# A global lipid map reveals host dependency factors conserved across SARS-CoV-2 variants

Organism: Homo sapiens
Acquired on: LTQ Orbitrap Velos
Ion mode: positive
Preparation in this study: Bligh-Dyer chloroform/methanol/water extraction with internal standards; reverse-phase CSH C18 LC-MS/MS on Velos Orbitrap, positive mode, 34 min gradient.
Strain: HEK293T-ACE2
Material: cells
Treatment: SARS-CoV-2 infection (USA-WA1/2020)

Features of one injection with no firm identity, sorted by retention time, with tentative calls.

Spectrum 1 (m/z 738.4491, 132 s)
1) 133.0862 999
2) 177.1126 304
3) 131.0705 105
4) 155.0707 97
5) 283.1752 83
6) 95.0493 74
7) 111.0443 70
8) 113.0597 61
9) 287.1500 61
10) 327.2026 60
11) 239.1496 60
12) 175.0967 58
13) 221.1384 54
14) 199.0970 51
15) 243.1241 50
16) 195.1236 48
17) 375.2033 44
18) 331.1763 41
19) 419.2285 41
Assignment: Small ions: 155.0707 C8H11O3+, 133.0862 C6H13O3+, 131.0705 C6H11O3+, 113.0597 C6H9O2+, 111.0443 C6H7O2+, 95.0493 C6H7O+. Often a marker: 133.0862 (polyethylene glycol unit); isomers are possible. Ranked ion formulas (unconfirmed): C32H68NO17+ 0.29.

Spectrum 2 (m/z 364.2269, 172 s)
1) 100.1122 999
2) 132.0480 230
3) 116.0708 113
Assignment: Small ions: 116.0708 C5H10NO2+, 100.1122 C6H14N+. Ranked ion formulas (unconfirmed): C24H30NO2+ 0.37; C16H34N3O4S+ 0.12.

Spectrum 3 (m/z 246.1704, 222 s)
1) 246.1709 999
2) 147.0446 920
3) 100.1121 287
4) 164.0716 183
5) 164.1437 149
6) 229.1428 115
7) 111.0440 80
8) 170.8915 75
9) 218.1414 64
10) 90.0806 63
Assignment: Ion formula probably C12H24NO4+.

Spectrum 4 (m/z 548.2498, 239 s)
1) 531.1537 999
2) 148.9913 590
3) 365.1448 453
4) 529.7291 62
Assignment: Ion formula C28H38NO10+; adduct and structure open. A better scan would help confirm this. Much of the strong signal is not assigned to this ion.

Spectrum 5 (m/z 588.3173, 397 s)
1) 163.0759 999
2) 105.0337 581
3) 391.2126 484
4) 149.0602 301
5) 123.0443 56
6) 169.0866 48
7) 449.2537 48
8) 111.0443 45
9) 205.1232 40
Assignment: Ranked ion formulas (unconfirmed): C32H46NO9+ 0.87. The first would be C32H42O9 as [M+NH4]+. Under C32H46NO9+: peaks explained: 449.2537 C25H37O7+, 391.2126 C22H31O6+, 205.1232 C13H17O2+, 169.0866 C9H13O3+, 163.0759 C10H11O2+, 149.0602 C9H9O2+, 123.0443 C7H7O2+, 111.0443 C6H7O2+, 105.0337 C7H5O+.

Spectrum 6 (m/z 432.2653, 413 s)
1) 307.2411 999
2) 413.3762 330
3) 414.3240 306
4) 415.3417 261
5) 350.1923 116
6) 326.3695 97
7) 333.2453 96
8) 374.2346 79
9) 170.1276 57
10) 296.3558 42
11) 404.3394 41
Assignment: Ion formula probably C27H34N3O2+.

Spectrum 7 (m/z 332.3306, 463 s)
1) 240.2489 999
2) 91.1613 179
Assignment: Ion formula probably C23H42N+. A better scan would help confirm this. Much of the strong signal is not assigned to this ion.

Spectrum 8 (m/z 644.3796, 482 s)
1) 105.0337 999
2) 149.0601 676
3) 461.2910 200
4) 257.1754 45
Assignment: Ranked ion formulas (unconfirmed): C36H54NO9+ 0.74. The first would be C36H50O9 as [M+NH4]+. Under C36H54NO9+: fragment formulas: 461.2910 C27H41O6+, 257.1754 C14H25O4+, 149.0601 C9H9O2+, 105.0337 C7H5O+.

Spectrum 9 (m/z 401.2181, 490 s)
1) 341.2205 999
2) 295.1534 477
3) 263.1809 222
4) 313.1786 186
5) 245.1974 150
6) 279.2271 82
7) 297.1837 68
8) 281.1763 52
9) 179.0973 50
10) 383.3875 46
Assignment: Ranked ion formulas (unconfirmed): C21H29N4O4+ 0.11.

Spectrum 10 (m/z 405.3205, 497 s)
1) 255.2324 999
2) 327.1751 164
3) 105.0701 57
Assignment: Ion formula probably C22H45O6+.
Annotated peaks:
255.2324: C16H31O2+
105.0701: C8H9+
Structure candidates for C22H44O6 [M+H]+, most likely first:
2-[2-[2-(2-hydroxyethoxy)ethoxy]ethoxy]ethyl tetradecanoate, CCCCCCCCCCCCCC(=O)OCCOCCOCCOCCO, p=0.42
something else, p=0.58

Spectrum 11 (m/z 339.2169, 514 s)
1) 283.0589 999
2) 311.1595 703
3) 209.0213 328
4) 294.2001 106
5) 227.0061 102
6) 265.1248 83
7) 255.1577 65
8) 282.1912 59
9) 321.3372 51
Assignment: Ion formula probably C19H31O5+. A better scan would help confirm this. Much of the strong signal is not assigned to this ion.

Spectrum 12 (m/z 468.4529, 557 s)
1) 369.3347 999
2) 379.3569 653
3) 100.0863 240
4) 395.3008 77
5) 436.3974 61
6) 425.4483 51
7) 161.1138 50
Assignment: Ranked ion formulas (unconfirmed): C28H58N3O2+ 0.28.

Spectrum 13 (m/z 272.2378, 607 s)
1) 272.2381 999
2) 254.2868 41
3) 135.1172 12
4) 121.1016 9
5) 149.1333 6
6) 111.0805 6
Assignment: Small ions: 149.1333 C11H17+, 135.1172 C10H15+, 121.1016 C9H13+.

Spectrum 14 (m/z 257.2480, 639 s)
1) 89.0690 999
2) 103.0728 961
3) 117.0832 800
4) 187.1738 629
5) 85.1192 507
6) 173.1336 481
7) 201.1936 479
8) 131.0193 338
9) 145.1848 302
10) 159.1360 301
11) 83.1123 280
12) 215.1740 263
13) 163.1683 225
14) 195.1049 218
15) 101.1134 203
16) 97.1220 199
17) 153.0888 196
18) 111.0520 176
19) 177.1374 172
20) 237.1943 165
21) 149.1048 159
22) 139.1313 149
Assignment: Ion formula C16H33O2+; adduct and structure open. A better scan would help confirm this. Much of the strong signal is not assigned to this ion.

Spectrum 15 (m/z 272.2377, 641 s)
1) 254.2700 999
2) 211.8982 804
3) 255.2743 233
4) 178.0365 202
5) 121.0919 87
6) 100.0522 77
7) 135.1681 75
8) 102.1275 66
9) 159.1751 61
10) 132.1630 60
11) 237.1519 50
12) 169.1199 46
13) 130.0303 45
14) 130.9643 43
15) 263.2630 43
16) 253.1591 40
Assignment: Small ions: 102.1275 C6H16N+.
